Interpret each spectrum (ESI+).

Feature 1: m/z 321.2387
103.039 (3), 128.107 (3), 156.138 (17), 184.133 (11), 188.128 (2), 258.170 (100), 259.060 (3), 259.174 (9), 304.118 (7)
Fragments with one fitting formula: 156.138 C9H18NO+. Candidate ion formulas, none certain: C15H33N2O5+ (55% of fragment height). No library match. Retention 194 s.

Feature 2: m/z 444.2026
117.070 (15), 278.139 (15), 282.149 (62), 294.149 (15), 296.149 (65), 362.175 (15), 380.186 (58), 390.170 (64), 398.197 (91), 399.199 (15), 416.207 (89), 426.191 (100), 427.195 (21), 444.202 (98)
Tentative composition C24H30NO7+. Estimated probability 0.85. Retention 198 s.
Peak formulas, by exact mass: 444.202 = C24H30NO7+ precursor | 426.191 = C24H28NO6+ | 416.207 = C23H30NO6+ | 398.197 = C23H28NO5+ | 390.170 = C24H24NO4+ | 380.186 = C23H26NO4+ | 362.175 = C23H24NO3+ | 296.149 = C15H22NO5+ | 294.149 = C19H20NO2+ | 282.149 = C18H20NO2+ | 278.139 = C15H20NO4+ | 117.070 = C9H9+

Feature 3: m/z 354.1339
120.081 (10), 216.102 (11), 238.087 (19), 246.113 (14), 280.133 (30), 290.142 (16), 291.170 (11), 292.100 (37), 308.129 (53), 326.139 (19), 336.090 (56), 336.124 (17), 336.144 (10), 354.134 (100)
Tentative composition C20H20NO5+. Estimated probability 0.82. Retention 200 s.
Peak formulas, by exact mass: 354.134 = C20H20NO5+ precursor | 336.124 = C20H18NO4+ | 326.139 = C19H20NO4+ | 308.129 = C19H18NO3+ | 280.133 = C18H18NO2+ | 246.113 = C14H16NO3+ | 238.087 = C15H12NO2+ | 216.102 = C13H14NO2+ | 120.081 = C8H10N+

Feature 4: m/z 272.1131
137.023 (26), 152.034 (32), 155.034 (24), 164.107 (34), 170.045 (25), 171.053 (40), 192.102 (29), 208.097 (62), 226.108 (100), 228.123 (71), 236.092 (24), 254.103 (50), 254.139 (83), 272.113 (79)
C12H18NO6+; most likely C12H17NO6 as [M+H]+. No structure assigned. Estimated probability 0.86. Retention 201 s.
Peak formulas, by exact mass: 272.113 = C12H18NO6+ precursor | 254.103 = C12H16NO5+ | 236.092 = C12H14NO4+ | 228.123 = C11H18NO4+ | 226.108 = C11H16NO4+ | 208.097 = C11H14NO3+ | 192.102 = C11H14NO2+ | 171.053 = C7H9NO4+• | 170.045 = C7H8NO4+ | 164.107 = C10H14NO+ | 155.034 = C7H7O4+ | 152.034 = C7H6NO3+ | 137.023 = C7H5O3+

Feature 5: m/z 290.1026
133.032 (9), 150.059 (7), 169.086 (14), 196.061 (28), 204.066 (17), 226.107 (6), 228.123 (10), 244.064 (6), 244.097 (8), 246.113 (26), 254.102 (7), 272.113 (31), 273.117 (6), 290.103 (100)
Tentative composition C15H16NO5+. Estimated probability 0.63. Retention 206 s.
Peak formulas, by exact mass: 290.103 = C15H16NO5+ precursor | 246.113 = C14H16NO3+ | 244.097 = C14H14NO3+ | 204.066 = C11H10NO3+ | 196.061 = C9H10NO4+ | 169.086 = C9H13O3+

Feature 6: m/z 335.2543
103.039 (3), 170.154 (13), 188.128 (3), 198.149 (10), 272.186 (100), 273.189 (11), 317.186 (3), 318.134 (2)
Fragments with one fitting formula: 170.154 C10H20NO+. Candidate ion formulas, none certain: C16H35N2O5+ (63% of fragment height). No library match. Retention 218 s.

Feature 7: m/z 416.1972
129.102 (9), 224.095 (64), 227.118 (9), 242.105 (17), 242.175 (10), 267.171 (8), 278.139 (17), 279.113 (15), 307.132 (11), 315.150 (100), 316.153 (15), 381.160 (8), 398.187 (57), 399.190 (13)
Neutral losses: H2O to 398.187. Fragments with one fitting formula: 129.102 C6H13N2O+. No confident formula. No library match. Retention 220 s.

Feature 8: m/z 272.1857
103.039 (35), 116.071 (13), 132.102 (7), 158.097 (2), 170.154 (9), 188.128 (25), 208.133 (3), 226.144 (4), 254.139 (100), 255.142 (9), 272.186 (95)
Fragments with one fitting formula: 170.154 C10H20NO+, 132.102 C6H14NO2+, 116.071 C5H10NO2+, 103.039 C4H7O3+. No confident formula. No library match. Retention 227 s.

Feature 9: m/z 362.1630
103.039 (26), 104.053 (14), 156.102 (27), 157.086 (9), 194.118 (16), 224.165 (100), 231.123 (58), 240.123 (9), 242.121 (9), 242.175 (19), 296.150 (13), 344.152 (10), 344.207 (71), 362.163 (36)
Fragments with one fitting formula: 157.086 C8H13O3+, 156.102 C8H14NO2+, 103.039 C4H7O3+. No confident formula. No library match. Retention 229 s.

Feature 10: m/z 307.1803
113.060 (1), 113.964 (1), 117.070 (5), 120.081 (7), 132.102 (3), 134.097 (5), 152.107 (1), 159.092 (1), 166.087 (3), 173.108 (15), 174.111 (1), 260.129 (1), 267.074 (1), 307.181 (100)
Tentative composition C20H23N2O+. Estimated probability 0.75. Retention 234 s.
Peak formulas, by exact mass: 307.181 = C20H23N2O+ precursor | 173.108 = C11H13N2+ | 159.092 = C10H11N2+ | 152.107 = C9H14NO+ | 134.097 = C9H12N+ | 120.081 = C8H10N+ | 117.070 = C9H9+

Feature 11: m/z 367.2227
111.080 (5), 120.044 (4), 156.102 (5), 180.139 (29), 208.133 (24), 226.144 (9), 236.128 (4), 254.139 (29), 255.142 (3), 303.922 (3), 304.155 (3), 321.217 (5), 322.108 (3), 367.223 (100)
Tentative composition C19H31N2O5+. Estimated probability 0.58. Retention 270 s.
Peak formulas, by exact mass: 367.223 = C19H31N2O5+ precursor | 321.217 = C18H29N2O3+ | 304.155 = C17H22NO4+ | 254.139 = C13H20NO4+ | 236.128 = C13H18NO3+ | 226.144 = C12H20NO3+ | 208.133 = C12H18NO2+ | 180.139 = C11H18NO+ | 156.102 = C8H14NO2+ | 120.044 = C7H6NO+ | 111.080 = C7H11O+

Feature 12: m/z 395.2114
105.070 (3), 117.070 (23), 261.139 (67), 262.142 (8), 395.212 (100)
Fragments with one fitting formula: 117.070 C9H9+. Candidate ion formulas, none certain: C19H31N4O3S+ (100% of fragment height). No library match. Retention 325 s.

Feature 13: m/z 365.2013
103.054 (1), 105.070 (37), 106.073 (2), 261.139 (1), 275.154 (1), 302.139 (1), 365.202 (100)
Tentative composition C26H25N2+. Estimated probability 0.68. Retention 336 s.
Peak formulas, by exact mass: 365.202 = C26H25N2+ precursor | 105.070 = C8H9+

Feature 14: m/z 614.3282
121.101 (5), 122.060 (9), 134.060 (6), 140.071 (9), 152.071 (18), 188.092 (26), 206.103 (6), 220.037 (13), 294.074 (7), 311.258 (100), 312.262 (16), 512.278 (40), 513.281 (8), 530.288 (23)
C27H53NO12P+; most likely C27H52NO12P as [M+H]+. No structure assigned. Likely class: Glycerophospholipids. Estimated probability 0.90. Retention 408 s.
Structure candidates for C27H52NO12P [M+H]+, most likely first: CCCCCCC=CCCCCCCCC(=O)OCC(O)COP(=O)(O)OCCNCC1(O)OCC(O)C(O)C1O (in silico): 0.13 | CCCCCCC=CCCCCCCCC(=O)OC(CO)COP(=O)(O)OCCNCC1(O)OCC(O)C(O)C1O (in silico): 0.06 | other: 0.81
Peak formulas, by exact mass: 530.288 = C26H45NO8P+ | 512.278 = C26H43NO7P+ | 311.258 = C19H35O3+ | 294.074 = C10H17NO7P+ | 220.037 = C7H11NO5P+ | 206.103 = C8H16NO5+ | 188.092 = C8H14NO4+ | 152.071 = C8H10NO2+ | 140.071 = C7H10NO2+ | 134.060 = C8H8NO+ | 122.060 = C7H8NO+ | 121.101 = C9H13+

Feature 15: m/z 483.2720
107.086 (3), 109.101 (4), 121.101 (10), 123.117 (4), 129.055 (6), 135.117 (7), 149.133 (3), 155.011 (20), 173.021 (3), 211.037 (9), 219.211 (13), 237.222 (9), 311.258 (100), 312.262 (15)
C22H44O9P+; most likely C22H43O9P as [M+H]+. No structure assigned. Likely class: Glycerophospholipids. Estimated probability 0.93. Retention 439 s.
Peak formulas, by exact mass: 311.258 = C19H35O3+ | 237.222 = C16H29O+ | 219.211 = C16H27+ | 211.037 = C6H12O6P+ | 155.011 = C3H8O5P+ | 135.117 = C10H15+ | 129.055 = C6H9O3+ | 123.117 = C9H15+ | 121.101 = C9H13+

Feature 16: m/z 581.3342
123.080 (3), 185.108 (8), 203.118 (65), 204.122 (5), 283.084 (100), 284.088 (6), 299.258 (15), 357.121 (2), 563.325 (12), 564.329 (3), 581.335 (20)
Neutral losses: H2O to 563.325. Candidate ion formulas, none certain: C32H45N4O6+ (91% of fragment height). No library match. Retention 442 s.

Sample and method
Source: Actinobacteria bacterium OK006
MS platform: Q Exactive
Preparation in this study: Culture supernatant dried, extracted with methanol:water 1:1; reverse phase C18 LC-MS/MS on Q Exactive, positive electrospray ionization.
Material: culture supernatant
Method: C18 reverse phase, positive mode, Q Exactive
Strain: Actinobacteria bacterium OK006
Extract: methanol-water (1:1)
Medium: R2A
Project: Populus trees 153 microbial isolates
